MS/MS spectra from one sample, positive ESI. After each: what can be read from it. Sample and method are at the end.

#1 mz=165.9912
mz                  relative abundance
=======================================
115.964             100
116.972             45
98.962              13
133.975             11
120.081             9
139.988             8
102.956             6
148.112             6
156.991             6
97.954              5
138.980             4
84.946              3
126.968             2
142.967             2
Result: Likely inorganic or metal-containing ion. Estimated probability 0.80. Energy setting: 25.

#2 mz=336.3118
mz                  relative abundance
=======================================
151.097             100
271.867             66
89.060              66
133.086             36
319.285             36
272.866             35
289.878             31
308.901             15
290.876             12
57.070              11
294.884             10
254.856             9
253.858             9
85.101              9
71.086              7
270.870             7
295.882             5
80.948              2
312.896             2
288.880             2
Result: [M+NH4]+ of C18H38O4; a weak lead is Triethylene Glycol Monododecyl Ether, CCCCCCCCCCCCOCCOCCOCCO or something close to it. This scan alone may not settle the call. Estimated probability 0.50. Energy setting: 20.
Possible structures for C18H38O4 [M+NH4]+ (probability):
Triethylene Glycol Monododecyl Ether, CCCCCCCCCCCCOCCOCCOCCO (0.50)
not listed (0.50)
Annotated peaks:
319.285 C18H39O4+ (NH3 lost)
151.097 C6H15O4+
85.101 C6H13+
71.086 C5H11+
57.070 C4H9+

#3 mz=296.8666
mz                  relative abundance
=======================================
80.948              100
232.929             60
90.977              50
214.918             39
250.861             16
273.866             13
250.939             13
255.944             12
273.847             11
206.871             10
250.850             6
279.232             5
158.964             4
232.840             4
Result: Likely inorganic or metal-containing ion. Estimated probability 0.80. Energy setting: 15.

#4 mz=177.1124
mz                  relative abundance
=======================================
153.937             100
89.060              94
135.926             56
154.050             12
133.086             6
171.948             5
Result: Ion formula C8H17O4+; adduct and structure open. Much of the strong signal is not assigned to this ion. Energy setting: 20.

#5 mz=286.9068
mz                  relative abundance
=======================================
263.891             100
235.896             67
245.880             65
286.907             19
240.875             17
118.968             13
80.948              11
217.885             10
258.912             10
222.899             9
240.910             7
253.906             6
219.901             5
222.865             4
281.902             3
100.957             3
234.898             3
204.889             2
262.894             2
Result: Likely inorganic or metal-containing ion. Estimated probability 0.80. Energy setting: 20.

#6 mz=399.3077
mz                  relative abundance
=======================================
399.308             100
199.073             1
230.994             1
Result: Best ion formula, uncertain: C21H44NaO5+. This scan alone may not settle the call. Energy setting: 20.

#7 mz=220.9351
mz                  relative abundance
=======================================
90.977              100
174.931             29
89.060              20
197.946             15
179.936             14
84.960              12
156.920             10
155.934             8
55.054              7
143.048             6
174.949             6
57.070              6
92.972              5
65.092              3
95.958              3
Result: Likely inorganic or metal-containing ion. Estimated probability 0.80. Energy setting: 30.

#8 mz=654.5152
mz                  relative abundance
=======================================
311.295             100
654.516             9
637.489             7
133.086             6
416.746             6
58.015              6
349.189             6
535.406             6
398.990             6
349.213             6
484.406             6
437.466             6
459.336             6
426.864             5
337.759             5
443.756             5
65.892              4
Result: Likely formula C34H68O10 ([M+NH4]+, ion C34H72NO10+). Estimated probability 0.78. Energy setting: 15.
Possible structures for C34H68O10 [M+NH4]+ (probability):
CCCCCCCCCCCCCCCCCC(=O)OCCOCCOCCOCCOCCOCCOCCOCCO (0.46)
CC(C)CCCCCCCCCCCCCCC(=O)OCCOCCOCCOCCOCCOCCOCCOCCO (0.05)
not listed (0.49)
Annotated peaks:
654.516 precursor
637.489 C34H69O10+ (NH3 lost)
311.295 C20H39O2+

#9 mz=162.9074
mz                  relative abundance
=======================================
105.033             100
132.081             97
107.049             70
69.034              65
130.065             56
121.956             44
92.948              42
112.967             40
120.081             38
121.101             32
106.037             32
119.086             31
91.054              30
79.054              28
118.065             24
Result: Unknown. Energy setting: 20.

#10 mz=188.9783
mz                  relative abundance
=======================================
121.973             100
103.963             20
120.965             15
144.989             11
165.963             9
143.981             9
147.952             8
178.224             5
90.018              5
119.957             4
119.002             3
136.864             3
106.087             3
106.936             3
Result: Likely inorganic or metal-containing ion. Estimated probability 0.80. Energy setting: 20.

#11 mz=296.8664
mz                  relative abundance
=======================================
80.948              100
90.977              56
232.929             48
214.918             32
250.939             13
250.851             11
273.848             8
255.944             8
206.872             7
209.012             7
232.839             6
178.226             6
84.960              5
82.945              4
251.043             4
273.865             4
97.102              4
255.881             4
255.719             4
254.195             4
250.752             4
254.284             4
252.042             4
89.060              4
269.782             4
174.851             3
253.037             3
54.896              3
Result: Likely inorganic or metal-containing ion. Estimated probability 0.80. Energy setting: 20.

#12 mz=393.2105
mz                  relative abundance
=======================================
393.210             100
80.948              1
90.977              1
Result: Ion formula C16H34NaO9+; adduct and structure open. Another ion of the same compound would help confirm this. Energy setting: 25.

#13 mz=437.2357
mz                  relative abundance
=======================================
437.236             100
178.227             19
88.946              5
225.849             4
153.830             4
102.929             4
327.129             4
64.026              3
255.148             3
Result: Ion formula C18H38NaO10+; adduct and structure open. Another ion of the same compound would help confirm this. Energy setting: 20.

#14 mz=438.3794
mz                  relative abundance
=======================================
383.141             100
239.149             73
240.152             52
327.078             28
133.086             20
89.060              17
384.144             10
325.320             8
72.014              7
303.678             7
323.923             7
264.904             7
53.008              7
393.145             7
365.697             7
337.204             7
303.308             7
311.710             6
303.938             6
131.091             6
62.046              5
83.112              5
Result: Ion formula C23H52NO6+; adduct and structure open. This scan alone may not settle the call. Energy setting: 20.

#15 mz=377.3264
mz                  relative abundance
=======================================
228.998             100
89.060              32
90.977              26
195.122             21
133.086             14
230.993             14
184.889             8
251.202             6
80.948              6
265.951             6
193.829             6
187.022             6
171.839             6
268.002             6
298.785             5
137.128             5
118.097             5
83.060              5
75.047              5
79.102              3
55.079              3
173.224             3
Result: Best ion formula, uncertain: C21H45O5+. Another ion of the same compound would help confirm this. Much of the strong signal is not assigned to this ion. Energy setting: 25.

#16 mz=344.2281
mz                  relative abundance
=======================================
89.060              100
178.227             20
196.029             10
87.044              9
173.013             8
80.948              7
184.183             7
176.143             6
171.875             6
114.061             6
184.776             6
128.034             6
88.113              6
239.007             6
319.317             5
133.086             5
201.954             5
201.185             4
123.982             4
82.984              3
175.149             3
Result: Tentatively heptaethylene glycol, OCCOCCOCCOCCOCCOCCOCCO (C14H30O8, [M+NH4]+). This scan alone may not settle the call. Estimated probability 0.60. Energy setting: 60.
Possible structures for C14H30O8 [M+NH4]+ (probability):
heptaethylene glycol, OCCOCCOCCOCCOCCOCCOCCO (0.60)
not listed (0.40)
Annotated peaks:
176.143 C12H18N+
133.086 C6H13O3+
89.060 C4H9O2+
87.044 C4H7O2+

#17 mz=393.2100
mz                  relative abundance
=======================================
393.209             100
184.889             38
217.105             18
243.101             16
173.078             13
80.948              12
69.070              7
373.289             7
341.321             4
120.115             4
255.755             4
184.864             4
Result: Ion formula C16H34NaO9+; adduct and structure open. Another ion of the same compound would help confirm this. Energy setting: 50.

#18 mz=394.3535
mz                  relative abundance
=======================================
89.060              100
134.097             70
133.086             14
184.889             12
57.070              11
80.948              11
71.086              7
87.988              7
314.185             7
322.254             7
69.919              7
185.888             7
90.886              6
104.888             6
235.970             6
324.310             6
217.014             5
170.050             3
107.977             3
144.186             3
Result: Fragments with one fitting formula: 134.097 C9H12N+, 133.086 C6H13O3+, 89.060 C4H9O2+, 71.086 C5H11+, 57.070 C4H9+. Energy setting: 50.

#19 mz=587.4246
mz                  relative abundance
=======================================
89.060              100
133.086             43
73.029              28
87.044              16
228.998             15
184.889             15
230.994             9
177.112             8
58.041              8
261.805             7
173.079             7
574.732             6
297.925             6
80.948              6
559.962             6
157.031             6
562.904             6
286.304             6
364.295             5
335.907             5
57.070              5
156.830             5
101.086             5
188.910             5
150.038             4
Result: Fragments with one fitting formula: 133.086 C6H13O3+, 89.060 C4H9O2+, 87.044 C4H7O2+, 73.029 C3H5O2+, 57.070 C4H9+. Energy setting: 50.

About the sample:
Species named by the depositors: Homo sapiens
Study: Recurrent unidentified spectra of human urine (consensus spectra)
